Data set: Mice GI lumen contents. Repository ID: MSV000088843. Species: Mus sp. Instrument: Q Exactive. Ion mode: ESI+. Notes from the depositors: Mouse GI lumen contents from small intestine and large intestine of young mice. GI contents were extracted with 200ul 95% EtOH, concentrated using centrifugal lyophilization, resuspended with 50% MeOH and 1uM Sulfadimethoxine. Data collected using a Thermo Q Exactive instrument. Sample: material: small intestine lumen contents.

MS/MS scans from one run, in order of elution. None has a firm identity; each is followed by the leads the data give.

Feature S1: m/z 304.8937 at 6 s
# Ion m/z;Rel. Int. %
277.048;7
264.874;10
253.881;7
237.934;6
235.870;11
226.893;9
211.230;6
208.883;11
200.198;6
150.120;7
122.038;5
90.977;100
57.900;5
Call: Likely inorganic or metal-containing ion. Estimated probability 0.80.

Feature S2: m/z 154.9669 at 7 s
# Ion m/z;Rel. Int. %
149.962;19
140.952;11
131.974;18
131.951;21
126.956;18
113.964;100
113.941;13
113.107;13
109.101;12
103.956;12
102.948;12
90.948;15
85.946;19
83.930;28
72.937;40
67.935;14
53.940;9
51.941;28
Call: Likely inorganic or metal-containing ion. Estimated probability 0.80.

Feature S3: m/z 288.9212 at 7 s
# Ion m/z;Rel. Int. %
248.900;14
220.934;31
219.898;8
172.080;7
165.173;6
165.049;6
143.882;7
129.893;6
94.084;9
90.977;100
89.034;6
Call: Likely inorganic or metal-containing ion. Estimated probability 0.80.

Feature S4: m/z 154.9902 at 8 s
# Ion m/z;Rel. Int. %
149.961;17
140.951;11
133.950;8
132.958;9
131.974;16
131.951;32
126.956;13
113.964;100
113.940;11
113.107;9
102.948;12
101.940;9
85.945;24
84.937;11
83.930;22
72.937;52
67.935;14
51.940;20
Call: Likely inorganic or metal-containing ion. Estimated probability 0.80.

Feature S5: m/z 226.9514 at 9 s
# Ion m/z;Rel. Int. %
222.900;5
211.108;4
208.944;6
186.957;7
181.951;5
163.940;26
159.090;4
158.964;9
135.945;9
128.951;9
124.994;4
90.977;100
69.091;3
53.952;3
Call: Likely inorganic or metal-containing ion. Estimated probability 0.80.

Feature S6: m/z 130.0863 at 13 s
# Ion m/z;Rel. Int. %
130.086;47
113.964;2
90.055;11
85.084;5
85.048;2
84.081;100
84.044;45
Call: [M+H]+ of C6H11NO2; best candidate, uncertain: Pipecolic acid, O=C(O)C1CCCCN1. Likely class: Carboxylic acids and derivatives. Estimated probability 0.69.
Peaks: 84.044: C4H6NO+ | 84.081: C5H10N+ | 90.055: C3H8NO2+ | 130.086: C6H12NO2+ (precursor)
Candidates for C6H11NO2 [M+H]+, with the chance of each: Pipecolic acid, O=C(O)C1CCCCN1, p=69% | other, p=31%

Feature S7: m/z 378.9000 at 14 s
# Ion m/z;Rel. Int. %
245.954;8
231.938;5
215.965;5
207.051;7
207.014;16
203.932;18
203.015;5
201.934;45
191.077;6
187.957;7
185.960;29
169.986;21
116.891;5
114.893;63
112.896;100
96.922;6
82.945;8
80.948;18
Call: Likely inorganic or metal-containing ion. Estimated probability 0.80.

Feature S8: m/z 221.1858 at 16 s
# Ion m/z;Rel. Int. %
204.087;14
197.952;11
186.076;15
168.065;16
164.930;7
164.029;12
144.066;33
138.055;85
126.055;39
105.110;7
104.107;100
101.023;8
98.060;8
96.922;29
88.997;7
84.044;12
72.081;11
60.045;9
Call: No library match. No confident formula. Low-mass fragments fit 104.107 C5H14NO+, 72.081 C4H10N+, 60.045 C2H6NO+. Commonly read as 104.107 (choline), though other structures fit.
